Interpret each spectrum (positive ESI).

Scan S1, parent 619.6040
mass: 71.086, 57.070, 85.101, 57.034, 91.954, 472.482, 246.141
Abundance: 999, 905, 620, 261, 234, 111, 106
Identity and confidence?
Ranked ion formulas (unconfirmed): C41H79O3+ 0.61. If right, neutral C41H78O3, [M+H]+. If C41H79O3+: fragments: 85.101 C6H13+, 71.086 C5H11+, 57.070 C4H9+, 57.034 C3H5O+. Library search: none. tR 951 s. Energy setting: 27.5.

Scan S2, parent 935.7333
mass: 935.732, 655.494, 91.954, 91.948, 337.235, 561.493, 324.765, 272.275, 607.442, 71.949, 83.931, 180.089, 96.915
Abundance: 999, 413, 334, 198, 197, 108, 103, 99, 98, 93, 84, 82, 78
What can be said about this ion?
Tentative composition C57H100NaO8+. This scan alone may not settle the call. tR 953 s. Energy setting: 27.5.

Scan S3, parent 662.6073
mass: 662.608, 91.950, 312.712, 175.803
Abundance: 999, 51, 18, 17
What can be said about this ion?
Composition C40H81NNaO4+; not identified further. Another ion of the same compound would help confirm this. tR 954 s. Energy setting: 27.5.

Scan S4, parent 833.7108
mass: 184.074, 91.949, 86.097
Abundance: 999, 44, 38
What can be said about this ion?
C47H98N2O7P+; most likely C47H97N2O7P as [M+H]+. No structure assigned. (p = 0.83). tR 955 s. Energy setting: 27.5.
Peaks:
184.074 C5H15NO4P+

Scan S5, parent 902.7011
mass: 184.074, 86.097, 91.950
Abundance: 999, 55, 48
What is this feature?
C54H97NO7P+; most likely C54H96NO7P as [M+H]+. No structure assigned. (p = 0.83). tR 956 s. Energy setting: 27.5.
Peaks:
86.097 C5H12N+
184.074 C5H15NO4P+

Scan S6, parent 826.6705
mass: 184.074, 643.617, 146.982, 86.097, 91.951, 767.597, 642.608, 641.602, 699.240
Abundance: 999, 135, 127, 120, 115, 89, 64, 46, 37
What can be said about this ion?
C48H93NO7P+; most likely C48H92NO7P as [M+H]+. No structure assigned. This scan alone may not settle the call. (p = 0.79). tR 957 s. Energy setting: 27.5.
Peaks:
86.097 C5H12N+
184.074 C5H15NO4P+
767.597 C45H84O7P+

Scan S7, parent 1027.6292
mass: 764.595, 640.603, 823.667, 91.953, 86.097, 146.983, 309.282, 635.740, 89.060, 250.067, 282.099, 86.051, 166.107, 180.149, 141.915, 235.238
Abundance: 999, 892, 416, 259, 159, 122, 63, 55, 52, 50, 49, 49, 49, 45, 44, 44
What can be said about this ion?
Fragments with one fitting formula: 89.060 C4H9O2+, 86.097 C5H12N+. Formula: undetermined. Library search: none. tR 960 s. Energy setting: 27.5.

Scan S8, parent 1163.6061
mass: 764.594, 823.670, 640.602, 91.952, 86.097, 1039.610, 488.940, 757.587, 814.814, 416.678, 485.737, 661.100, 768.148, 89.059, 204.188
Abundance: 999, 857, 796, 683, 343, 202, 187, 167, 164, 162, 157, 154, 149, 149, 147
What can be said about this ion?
Fragments with one fitting formula: 89.059 C4H9O2+, 86.097 C5H12N+. Formula: undetermined. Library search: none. tR 960 s. Energy setting: 27.5.

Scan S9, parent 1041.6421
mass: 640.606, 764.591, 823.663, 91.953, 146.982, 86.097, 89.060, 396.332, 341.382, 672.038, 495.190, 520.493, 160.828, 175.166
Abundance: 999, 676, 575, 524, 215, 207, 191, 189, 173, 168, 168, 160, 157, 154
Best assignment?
Fragments with one fitting formula: 89.060 C4H9O2+, 86.097 C5H12N+. Formula: undetermined. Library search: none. tR 960 s. Energy setting: 27.5.

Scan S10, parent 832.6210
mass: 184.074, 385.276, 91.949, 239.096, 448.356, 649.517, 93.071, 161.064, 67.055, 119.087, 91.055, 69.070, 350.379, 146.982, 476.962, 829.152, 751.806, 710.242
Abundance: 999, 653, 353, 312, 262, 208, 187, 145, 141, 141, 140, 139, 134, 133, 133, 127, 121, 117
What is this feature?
Tentative composition C49H87NO7P+. Class: Glycerophospholipids. (p = 0.81). tR 964 s. Energy setting: 27.5.
Peaks:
67.055 C5H7+
69.070 C5H9+
91.055 C7H7+
93.071 C7H9+
119.087 C9H11+
184.074 C5H15NO4P+
239.096 C15H13NO2+•
350.379 C24H48N+
385.276 C25H37O3+

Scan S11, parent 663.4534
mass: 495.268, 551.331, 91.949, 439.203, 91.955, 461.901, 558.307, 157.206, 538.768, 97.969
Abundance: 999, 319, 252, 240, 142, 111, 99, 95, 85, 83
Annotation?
[M+H]+ of C42H63O4P, probably Tris(2,4-di-tert-butylphenyl)phosphate, CC(C)(C)c1ccc(OP(=O)(Oc2ccc(C(C)(C)C)cc2C(C)(C)C)Oc2ccc(C(C)(C)C)cc2C(C)(C)C)c(C(C)(C)C)c1. This scan alone may not settle the call. (p = 0.74). tR 965 s. Energy setting: 27.5.
Peaks:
439.203 C26H32O4P+
495.268 C30H40O4P+
551.331 C34H48O4P+
Chance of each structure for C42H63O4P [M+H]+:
0.74 Tris(2,4-di-tert-butylphenyl)phosphate, CC(C)(C)c1ccc(OP(=O)(Oc2ccc(C(C)(C)C)cc2C(C)(C)C)Oc2ccc(C(C)(C)C)cc2C(C)(C)C)c(C(C)(C)C)c1
0.04 tris(3,5-ditert-butylphenyl) phosphate, CC(C)(C)c1cc(OP(=O)(Oc2cc(C(C)(C)C)cc(C(C)(C)C)c2)Oc2cc(C(C)(C)C)cc(C(C)(C)C)c2)cc(C(C)(C)C)c1
0.22 none of these

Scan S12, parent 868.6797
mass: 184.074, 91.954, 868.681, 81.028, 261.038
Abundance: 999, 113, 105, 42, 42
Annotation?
C50H95NO8P+; most likely C50H94NO8P as [M+H]+. No structure assigned. (p = 0.81). tR 968 s. Energy setting: 27.5.
Peaks:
184.074 C5H15NO4P+
868.681 C50H95NO8P+ precursor

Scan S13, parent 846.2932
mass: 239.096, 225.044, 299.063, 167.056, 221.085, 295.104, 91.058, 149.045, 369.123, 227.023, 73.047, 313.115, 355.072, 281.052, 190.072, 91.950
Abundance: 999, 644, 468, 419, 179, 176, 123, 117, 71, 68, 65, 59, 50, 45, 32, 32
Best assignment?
Likely siloxane background ion. (p = 0.95). tR 970 s. Energy setting: 27.5.

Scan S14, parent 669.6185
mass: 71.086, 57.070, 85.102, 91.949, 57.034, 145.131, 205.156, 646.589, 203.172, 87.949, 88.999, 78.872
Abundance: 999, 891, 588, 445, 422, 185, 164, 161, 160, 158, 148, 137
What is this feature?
Ranked ion formulas (unconfirmed): C45H81O3+ 0.61. If right, neutral C45H80O3, [M+H]+. If C45H81O3+: assigned ions: 85.102 C6H13+, 71.086 C5H11+, 57.070 C4H9+, 57.034 C3H5O+. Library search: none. tR 970 s. Energy setting: 27.5.

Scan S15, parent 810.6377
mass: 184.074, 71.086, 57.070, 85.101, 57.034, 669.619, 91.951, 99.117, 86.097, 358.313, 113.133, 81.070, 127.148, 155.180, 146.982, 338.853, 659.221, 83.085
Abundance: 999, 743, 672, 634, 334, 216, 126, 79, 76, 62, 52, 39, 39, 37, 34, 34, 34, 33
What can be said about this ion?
Tentative composition C47H89NO7P+. Class: Glycerophospholipids. (p = 0.72). tR 973 s. Energy setting: 27.5.
Peaks:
57.034 C3H5O+
57.070 C4H9+
71.086 C5H11+
85.101 C6H13+
86.097 C5H12N+
99.117 C7H15+
113.133 C8H17+
184.074 C5H15NO4P+
358.313 C24H40NO+
669.619 C45H81O3+

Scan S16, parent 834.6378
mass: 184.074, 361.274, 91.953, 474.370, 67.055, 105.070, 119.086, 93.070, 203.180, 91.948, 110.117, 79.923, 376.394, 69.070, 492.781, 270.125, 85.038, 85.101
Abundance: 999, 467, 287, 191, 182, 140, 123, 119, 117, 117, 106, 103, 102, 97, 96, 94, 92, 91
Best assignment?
Tentative composition C49H89NO7P+. (p = 0.63). tR 974 s. Energy setting: 27.5.
Peaks:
67.055 C5H7+
69.070 C5H9+
85.101 C6H13+
93.070 C7H9+
105.070 C8H9+
119.086 C9H11+
184.074 C5H15NO4P+
203.180 C15H23+
270.125 C13H21NO3P+
361.274 C23H37O3+
376.394 C26H50N+
474.370 C26H53NO4P+

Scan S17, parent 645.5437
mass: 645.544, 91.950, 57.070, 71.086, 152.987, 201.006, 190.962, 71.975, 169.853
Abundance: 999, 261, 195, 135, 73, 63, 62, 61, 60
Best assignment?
Fragments with one fitting formula: 71.086 C5H11+, 57.070 C4H9+. Formula: undetermined. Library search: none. tR 974 s. Energy setting: 27.5.

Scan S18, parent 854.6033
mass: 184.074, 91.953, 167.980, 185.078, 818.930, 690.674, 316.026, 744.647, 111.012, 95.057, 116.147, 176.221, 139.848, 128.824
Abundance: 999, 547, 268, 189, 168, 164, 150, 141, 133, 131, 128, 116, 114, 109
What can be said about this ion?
Tentative composition C46H90KNO8P+. Another ion of the same compound would help confirm this. tR 974 s. Energy setting: 27.5.

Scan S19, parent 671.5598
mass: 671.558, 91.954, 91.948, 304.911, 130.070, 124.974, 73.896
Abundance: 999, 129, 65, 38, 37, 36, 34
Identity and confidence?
Likely inorganic or metal-containing ion. (p = 0.65). tR 977 s. Energy setting: 27.5.

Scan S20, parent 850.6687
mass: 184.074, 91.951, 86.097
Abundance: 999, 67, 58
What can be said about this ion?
Tentative composition C48H94NNaO7P+. Another ion of the same compound would help confirm this. (p = 0.81). tR 977 s. Energy setting: 27.5.
Peaks:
86.097 C5H12N+

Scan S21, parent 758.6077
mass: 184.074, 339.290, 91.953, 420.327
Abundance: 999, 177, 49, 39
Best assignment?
Tentative composition C43H85NO7P+. The spectrum may be mixed. tR 978 s. Energy setting: 27.5.
Peaks:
184.074 C5H15NO4P+
339.290 C21H39O3+

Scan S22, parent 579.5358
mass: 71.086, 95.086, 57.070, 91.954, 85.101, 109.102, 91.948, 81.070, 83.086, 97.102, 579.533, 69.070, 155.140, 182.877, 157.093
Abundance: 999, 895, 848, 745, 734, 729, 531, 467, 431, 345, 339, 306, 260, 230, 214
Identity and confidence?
C37H71O4+; most likely C37H72O5 as [M+H-H2O]+. No structure assigned. (p = 0.82). tR 978 s. Energy setting: 27.5.
Peaks:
57.070 C4H9+
69.070 C5H9+
71.086 C5H11+
81.070 C6H9+
83.086 C6H11+
85.101 C6H13+
95.086 C7H11+
97.102 C7H13+
109.102 C8H13+
579.533 C37H71O4+ precursor

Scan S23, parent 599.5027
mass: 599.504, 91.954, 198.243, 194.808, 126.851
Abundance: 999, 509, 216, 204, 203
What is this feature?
Likely inorganic or metal-containing ion. (p = 0.65). tR 978 s. Energy setting: 27.5.

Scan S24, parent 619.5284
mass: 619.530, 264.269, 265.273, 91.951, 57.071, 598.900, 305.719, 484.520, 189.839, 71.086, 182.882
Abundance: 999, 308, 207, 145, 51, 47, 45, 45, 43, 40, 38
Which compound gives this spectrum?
Fragments with one fitting formula: 71.086 C5H11+, 57.071 C4H9+. Formula: undetermined. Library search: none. tR 979 s. Energy setting: 27.5.

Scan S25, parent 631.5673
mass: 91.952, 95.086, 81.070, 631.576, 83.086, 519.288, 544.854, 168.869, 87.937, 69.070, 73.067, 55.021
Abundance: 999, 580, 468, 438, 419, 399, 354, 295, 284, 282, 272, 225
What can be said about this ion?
Tentative composition C41H75O4+. Much of the strong signal is not assigned to this ion. tR 981 s. Energy setting: 27.5.

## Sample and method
Organism: Mus musculus
MS platform: Thermo Q Exactive Orbitrap
Study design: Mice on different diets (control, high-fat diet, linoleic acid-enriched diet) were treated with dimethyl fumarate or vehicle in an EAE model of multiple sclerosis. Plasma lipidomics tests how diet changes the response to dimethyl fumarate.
Medium: control diet
Material: blood plasma
Treatment: vehicle
Run details: diet: ctrl; chromatography: Reversed phase; Thermo Acclaim C30 (150 x 2.1mm,3um)
Project: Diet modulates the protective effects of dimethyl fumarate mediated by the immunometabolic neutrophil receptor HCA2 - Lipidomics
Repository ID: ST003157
